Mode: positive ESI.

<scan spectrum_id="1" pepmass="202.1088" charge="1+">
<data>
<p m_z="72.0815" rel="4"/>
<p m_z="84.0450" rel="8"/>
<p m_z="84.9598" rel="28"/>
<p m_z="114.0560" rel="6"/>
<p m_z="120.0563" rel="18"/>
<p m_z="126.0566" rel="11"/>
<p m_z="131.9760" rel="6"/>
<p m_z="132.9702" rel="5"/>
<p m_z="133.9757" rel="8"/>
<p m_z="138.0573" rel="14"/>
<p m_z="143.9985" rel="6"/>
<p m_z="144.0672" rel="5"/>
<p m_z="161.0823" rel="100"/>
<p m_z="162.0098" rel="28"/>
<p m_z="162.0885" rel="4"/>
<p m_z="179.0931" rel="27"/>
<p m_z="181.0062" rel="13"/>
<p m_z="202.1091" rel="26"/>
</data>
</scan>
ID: Composition C10H12N5+; not identified further. Retention 216 s.

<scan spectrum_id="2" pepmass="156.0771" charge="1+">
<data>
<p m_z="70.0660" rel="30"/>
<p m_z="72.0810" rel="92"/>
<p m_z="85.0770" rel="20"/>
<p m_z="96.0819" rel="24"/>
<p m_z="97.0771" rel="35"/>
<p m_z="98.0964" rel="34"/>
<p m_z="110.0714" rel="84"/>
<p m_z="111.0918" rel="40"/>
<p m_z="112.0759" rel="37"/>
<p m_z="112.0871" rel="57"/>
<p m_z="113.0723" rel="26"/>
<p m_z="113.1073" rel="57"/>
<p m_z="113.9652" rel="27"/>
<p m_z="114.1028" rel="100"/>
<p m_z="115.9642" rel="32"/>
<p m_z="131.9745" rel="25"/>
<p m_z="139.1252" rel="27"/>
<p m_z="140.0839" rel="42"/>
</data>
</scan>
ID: Neutral losses: HNCO to 113.0723, CO2 to 112.0871, CH2O2 to 110.0714. Small ions: 112.0871 C5H10N3+, 112.0759 C6H10NO+, 110.0714 C5H8N3+, 72.0810 C4H10N+. No formula scored well. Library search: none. Retention 218 s.

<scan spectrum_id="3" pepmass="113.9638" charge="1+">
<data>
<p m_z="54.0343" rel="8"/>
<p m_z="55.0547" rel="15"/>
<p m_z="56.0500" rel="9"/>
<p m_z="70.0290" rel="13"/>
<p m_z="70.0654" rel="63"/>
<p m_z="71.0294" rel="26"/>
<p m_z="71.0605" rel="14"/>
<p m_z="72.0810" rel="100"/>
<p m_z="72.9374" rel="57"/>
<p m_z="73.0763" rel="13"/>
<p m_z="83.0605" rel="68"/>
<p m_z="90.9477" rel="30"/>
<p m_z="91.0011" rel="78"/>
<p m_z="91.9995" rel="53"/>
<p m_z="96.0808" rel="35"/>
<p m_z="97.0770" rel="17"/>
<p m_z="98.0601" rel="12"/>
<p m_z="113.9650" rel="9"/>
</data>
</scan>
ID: No formula scored well. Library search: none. Retention 219 s.

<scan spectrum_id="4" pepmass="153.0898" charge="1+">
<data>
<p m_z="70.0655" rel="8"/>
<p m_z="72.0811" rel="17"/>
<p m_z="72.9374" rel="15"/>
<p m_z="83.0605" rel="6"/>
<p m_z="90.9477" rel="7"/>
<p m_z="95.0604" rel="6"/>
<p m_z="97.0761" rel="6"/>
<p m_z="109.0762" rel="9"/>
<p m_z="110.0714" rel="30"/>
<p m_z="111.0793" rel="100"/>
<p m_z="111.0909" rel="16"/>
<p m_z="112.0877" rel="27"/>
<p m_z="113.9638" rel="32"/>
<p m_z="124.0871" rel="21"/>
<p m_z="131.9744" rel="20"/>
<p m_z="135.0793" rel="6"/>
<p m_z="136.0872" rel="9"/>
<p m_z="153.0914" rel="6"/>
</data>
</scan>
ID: Neutral losses: C2H2O to 111.0793. Small ions: 136.0872 C7H10N3+, 124.0871 C6H10N3+, 110.0714 C5H8N3+, 109.0762 C6H9N2+, 97.0761 C5H9N2+, 95.0604 C5H7N2+, 83.0605 C4H7N2+, 72.0811 C4H10N+. No formula scored well. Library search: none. Retention 220 s.

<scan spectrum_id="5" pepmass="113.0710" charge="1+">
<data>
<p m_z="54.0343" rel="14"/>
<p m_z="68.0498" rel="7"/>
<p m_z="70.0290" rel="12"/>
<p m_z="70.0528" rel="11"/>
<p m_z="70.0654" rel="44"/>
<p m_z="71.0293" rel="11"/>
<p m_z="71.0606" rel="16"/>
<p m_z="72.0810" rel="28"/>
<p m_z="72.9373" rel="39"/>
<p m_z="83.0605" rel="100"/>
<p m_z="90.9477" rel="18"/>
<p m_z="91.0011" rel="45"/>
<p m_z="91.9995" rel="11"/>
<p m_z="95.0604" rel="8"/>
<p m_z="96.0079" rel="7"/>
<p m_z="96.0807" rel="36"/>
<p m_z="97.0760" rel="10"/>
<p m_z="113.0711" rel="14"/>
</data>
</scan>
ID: C5H9N2O+; most likely C5H8N2O as [M+H]+. No structure assigned. Retention 221 s.

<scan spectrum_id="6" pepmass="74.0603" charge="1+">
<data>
<p m_z="56.0500" rel="41" ion="C3H6N+"/>
<p m_z="57.0340" rel="5" ion="C3H5O+"/>
<p m_z="57.0452" rel="6"/>
<p m_z="57.0532" rel="1"/>
<p m_z="58.0292" rel="6" ion="C2H4NO+"/>
<p m_z="71.0293" rel="1"/>
<p m_z="74.0603" rel="100" ion="precursor"/>
</data>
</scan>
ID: C3H8NO+; most likely C3H7NO as [M+H]+. No structure assigned. Retention 222 s.
Structure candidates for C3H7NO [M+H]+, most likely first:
- Aminoacetone, CC(=O)CN: 0.42
- Acetone oxime, CC(C)=NO: 0.06
- N-Methylacetamide, CNC(C)=O: 0.03
- 3-Aminopropanal, NCCC=O: 0.03
- none of these: 0.46

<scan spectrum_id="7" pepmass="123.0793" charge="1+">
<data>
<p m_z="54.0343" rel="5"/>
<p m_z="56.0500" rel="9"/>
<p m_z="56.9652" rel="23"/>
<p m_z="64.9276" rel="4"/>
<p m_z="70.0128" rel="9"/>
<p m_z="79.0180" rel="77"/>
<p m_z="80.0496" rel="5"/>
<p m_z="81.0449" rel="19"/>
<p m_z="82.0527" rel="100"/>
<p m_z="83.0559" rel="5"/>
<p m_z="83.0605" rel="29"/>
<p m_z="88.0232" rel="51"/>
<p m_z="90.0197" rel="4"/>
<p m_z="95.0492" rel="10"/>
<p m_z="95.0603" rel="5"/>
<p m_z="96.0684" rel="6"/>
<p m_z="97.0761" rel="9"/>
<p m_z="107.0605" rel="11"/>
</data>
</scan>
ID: Ion formula probably C8H11O+. Much of the strong signal is not assigned to this ion. Retention 224 s.

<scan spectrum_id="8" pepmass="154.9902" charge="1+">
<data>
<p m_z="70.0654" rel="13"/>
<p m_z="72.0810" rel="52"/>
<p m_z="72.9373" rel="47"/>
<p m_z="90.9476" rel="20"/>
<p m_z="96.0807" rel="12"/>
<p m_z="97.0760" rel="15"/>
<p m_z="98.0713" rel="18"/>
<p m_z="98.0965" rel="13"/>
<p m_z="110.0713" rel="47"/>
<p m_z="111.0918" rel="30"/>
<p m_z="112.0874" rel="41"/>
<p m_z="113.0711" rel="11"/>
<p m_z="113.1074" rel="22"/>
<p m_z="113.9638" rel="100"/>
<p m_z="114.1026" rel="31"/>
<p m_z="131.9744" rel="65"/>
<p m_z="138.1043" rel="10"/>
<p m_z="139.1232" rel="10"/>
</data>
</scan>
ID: Reads as iron adduct ion (FeC4H7N2O+). Retention 224 s.

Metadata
Acquired on: Q-Exactive
Study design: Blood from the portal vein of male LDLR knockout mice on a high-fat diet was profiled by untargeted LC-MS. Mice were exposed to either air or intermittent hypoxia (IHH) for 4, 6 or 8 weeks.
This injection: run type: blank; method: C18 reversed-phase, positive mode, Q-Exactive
Data set: Mouse Blood Metabolites
MassIVE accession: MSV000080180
